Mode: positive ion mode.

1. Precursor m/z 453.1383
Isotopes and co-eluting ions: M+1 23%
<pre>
147.0432 (I=100) = C9H7O2+,
165.0219 (I=7),
187.1803 (I=9),
215.0981 (I=6),
231.0174 (I=11),
270.8842 (I=16),
291.0010 (I=70),
309.1031 (I=23),
351.2754 (I=6),
364.4054 (I=6),
365.1944 (I=10),
373.4090 (I=8),
378.0636 (I=9),
395.1694 (I=11),
409.2267 (I=8),
417.2214 (I=6),
421.2650 (I=11),
435.1294 (I=97) = C21H23O10+
</pre>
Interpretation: Ion formula probably C21H25O11+. Estimated probability 0.60. Retention time: 3487 s. Collision energy 35.

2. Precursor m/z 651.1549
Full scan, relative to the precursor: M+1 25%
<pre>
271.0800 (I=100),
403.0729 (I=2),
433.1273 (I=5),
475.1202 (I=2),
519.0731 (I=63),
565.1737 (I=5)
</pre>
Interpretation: Candidate ion formulas, none certain: C23H32N4O16P+ (score 0.09, explains 96%). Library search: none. Retention time: 3492 s. Collision energy 35.

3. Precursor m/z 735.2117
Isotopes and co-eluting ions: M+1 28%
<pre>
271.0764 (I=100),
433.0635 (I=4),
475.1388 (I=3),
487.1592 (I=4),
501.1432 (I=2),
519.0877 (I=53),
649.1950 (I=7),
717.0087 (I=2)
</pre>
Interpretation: Candidate ion formulas, none certain: C28H40N4O17P+ (score 0.12, explains 88%). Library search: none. Retention time: 3501 s. Collision energy 35.

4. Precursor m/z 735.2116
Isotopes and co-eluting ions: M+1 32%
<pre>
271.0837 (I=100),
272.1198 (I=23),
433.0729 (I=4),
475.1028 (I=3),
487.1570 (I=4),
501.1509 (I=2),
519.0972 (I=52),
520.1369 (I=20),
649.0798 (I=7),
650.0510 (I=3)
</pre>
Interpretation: Candidate ion formulas, none certain: C28H40N4O17P+ (score 0.21, explains 81%). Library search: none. Retention time: 3503 s. Collision energy 35.

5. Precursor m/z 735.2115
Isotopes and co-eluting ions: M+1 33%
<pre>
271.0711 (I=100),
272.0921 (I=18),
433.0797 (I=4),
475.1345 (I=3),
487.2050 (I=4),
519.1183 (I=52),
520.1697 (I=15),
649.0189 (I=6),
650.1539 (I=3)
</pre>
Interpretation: Candidate ion formulas, none certain: C28H40N4O17P+ (score 0.16, explains 84%). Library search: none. Retention time: 3505 s. Collision energy 35.

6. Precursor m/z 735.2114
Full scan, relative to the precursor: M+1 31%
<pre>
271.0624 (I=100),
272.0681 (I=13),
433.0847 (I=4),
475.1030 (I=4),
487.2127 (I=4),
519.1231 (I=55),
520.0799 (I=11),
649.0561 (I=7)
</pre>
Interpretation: Candidate ion formulas, none certain: C28H40N4O17P+ (score 0.14, explains 84%). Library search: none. Retention time: 3507 s. Collision energy 35.

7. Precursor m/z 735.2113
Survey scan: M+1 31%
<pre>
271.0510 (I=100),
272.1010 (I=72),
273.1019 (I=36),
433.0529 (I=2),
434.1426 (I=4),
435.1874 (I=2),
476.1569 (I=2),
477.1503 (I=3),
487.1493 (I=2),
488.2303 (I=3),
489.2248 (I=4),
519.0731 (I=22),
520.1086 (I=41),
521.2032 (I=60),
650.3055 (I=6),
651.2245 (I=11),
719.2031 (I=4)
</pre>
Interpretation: Candidate ion formulas, none certain: C28H40N4O17P+ (score 0.11, explains 93%). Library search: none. Retention time: 3511 s. Collision energy 35.

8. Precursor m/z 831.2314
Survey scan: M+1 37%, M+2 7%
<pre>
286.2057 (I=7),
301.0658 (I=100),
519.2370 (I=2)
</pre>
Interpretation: Ion formula probably C39H43O20+. Estimated probability 0.56. Retention time: 3525 s. Collision energy 35.
Chance of each structure for C39H43O20 [M]+: Alatanin 2, COc1cc(-c2[o+]c3cc(O)cc(O)c3cc2OC2OC(COC3OC(CO)C(O)C(O)C3O)C(OC(=O)C=Cc3cc(OC)c(O)c(OC)c3)C(O)C2O)ccc1O 0.16; none of these 0.84

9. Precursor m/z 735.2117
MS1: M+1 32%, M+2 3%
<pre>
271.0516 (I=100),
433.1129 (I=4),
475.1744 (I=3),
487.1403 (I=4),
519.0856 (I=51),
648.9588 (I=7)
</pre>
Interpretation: Candidate ion formulas, none certain: C45H36O8P+ (score 0.26, explains 86%). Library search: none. Retention time: 3526 s. Collision energy 35.

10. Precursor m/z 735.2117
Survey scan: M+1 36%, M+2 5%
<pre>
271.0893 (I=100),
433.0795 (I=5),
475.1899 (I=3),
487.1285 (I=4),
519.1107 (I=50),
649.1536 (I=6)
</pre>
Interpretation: Candidate ion formulas, none certain: C28H40N4O17P+ (score 0.10, explains 100%). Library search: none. Retention time: 3528 s. Collision energy 35.

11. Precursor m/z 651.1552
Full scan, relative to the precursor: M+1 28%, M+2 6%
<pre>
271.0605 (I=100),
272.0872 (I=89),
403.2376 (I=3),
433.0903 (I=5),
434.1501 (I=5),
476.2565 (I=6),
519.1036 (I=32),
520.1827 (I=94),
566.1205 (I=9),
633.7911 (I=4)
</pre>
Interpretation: The ion is C29H31O17+. A better scan would help confirm this. Retention time: 3551 s. Collision energy 35.

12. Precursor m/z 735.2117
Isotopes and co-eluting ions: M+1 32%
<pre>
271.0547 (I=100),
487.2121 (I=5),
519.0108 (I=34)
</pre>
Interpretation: Candidate ion formulas, none certain: C28H40N4O17P+ (score 0.14, explains 100%). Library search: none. Retention time: 3554 s. Collision energy 35.

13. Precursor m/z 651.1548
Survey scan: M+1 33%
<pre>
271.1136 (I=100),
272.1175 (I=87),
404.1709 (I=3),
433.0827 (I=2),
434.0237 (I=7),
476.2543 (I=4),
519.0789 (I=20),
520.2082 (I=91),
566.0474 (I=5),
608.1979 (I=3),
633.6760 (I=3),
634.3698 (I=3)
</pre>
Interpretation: The ion is C29H31O17+. A better scan would help confirm this. Retention time: 3555 s. Collision energy 35.

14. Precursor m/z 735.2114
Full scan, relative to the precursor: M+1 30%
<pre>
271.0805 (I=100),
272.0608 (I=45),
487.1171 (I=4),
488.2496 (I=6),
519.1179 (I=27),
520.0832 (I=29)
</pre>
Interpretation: Candidate ion formulas, none certain: C28H40N4O17P+ (score 0.19, explains 97%). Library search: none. Retention time: 3557 s. Collision energy 35.

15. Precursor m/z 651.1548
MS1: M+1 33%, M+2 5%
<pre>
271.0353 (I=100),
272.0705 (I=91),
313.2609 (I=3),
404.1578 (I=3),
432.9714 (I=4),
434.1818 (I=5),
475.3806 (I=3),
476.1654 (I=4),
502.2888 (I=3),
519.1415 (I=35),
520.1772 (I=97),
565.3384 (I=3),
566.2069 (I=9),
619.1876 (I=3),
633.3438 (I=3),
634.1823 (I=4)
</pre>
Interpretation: The ion is C29H31O17+. A better scan would help confirm this. Much of the strong signal is not assigned to this ion. Retention time: 3558 s. Collision energy 35.

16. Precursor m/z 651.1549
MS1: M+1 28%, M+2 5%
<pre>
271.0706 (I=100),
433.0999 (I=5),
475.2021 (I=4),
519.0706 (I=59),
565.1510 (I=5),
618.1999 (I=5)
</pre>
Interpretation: The ion is C29H31O17+. A better scan would help confirm this. Much of the strong signal is not assigned to this ion. Retention time: 3567 s. Collision energy 35.

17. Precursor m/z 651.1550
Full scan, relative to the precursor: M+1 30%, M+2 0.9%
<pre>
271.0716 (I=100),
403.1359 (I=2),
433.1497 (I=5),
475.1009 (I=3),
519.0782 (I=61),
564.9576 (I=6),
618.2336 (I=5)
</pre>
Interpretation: The ion is C29H31O17+. A better scan would help confirm this. Much of the strong signal is not assigned to this ion. Retention time: 3570 s. Collision energy 35.

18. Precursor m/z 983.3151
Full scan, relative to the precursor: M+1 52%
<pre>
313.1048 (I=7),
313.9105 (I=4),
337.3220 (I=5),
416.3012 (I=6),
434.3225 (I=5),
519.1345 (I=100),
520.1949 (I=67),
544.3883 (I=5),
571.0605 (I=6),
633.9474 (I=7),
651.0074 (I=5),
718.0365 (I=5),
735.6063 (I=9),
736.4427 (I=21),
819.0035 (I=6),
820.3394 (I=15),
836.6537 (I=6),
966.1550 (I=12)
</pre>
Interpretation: Ion formula probably C46H56NaO22+. Much of the strong signal is not assigned to this ion. Retention time: 3606 s. Collision energy 35.

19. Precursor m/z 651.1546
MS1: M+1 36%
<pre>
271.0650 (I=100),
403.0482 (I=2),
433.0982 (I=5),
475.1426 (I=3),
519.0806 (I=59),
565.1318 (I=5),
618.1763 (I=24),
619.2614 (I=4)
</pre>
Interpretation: Candidate ion formulas, none certain: C37H26F3N2O4S+ (score 0.32, explains 89%). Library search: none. Retention time: 3619 s. Collision energy 35.

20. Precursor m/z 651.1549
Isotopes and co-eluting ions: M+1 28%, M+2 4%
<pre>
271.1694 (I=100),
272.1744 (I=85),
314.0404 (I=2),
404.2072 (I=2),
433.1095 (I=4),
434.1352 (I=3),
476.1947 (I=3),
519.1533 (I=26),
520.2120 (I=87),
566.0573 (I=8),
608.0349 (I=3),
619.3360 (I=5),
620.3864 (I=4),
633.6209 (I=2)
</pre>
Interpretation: The ion is C29H31O17+. A better scan would help confirm this. Retention time: 3639 s. Collision energy 35.

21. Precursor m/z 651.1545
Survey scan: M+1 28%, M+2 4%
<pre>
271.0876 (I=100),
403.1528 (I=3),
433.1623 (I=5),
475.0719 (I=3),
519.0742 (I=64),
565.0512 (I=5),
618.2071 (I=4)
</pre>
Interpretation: The ion is C29H31O17+. A better scan would help confirm this. Much of the strong signal is not assigned to this ion. Retention time: 3646 s. Collision energy 35.

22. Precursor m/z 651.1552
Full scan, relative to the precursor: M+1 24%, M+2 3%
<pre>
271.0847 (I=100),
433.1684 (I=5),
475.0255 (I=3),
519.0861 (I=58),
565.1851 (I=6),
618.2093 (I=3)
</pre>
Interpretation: The ion is C29H31O17+. A better scan would help confirm this. Much of the strong signal is not assigned to this ion. Retention time: 3648 s. Collision energy 35.

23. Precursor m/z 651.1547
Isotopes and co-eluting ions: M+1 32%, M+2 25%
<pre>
204.9478 (I=100),
271.0541 (I=65),
272.1139 (I=57),
273.0447 (I=35) = C7H13O11+,
287.1441 (I=86) = C21H19O+,
329.0852 (I=27),
367.0727 (I=75) = C9H19O15+,
395.0614 (I=12) = C17H15O11+,
431.1352 (I=4),
433.2374 (I=4),
503.1543 (I=5) = C25H27O11+,
519.0264 (I=13),
520.2558 (I=33),
521.0915 (I=49) = C23H21O14+,
566.1754 (I=5),
567.0587 (I=13),
634.6198 (I=17),
635.2889 (I=36)
</pre>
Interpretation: The ion is C29H31O17+. A better scan would help confirm this. Estimated probability 0.98. Retention time: 3655 s. Collision energy 35.

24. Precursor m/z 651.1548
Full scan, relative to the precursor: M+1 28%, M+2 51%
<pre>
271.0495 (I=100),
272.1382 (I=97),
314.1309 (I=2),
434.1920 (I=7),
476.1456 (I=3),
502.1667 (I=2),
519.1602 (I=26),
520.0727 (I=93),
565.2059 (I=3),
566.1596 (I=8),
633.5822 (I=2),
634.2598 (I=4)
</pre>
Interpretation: The ion is C29H31O17+. A better scan would help confirm this. Retention time: 3662 s. Collision energy 35.

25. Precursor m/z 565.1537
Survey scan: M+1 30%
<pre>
271.0593 (I=100) = C15H11O5+,
403.0332 (I=4),
433.1263 (I=47) = C25H21O7+,
521.2882 (I=6),
546.5690 (I=3),
547.2667 (I=8)
</pre>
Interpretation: Ion formula probably C26H29O14+. Estimated probability 0.66. Retention time: 3666 s. Collision energy 35.
Chance of each structure for C26H28O14 [M+H]+: Apiin, O=c1cc(-c2ccc(O)cc2)oc2cc(OC3OC(CO)C(O)C(O)C3OC3OCC(O)(CO)C3O)cc(O)c12 0.30; none of these 0.70

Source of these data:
Listed for the study as a whole: Petroselinum crispum, blank sample
Mass spectrometer: LTQ-FT (Thermo Fisher Scientific)
Run details: cultivar: Paramount; tissue: shoot; organism: Petroselinum crispum; treatment: greenhouse grown, 15N labeled
Title: LC-MS analysis of parsley
Accession: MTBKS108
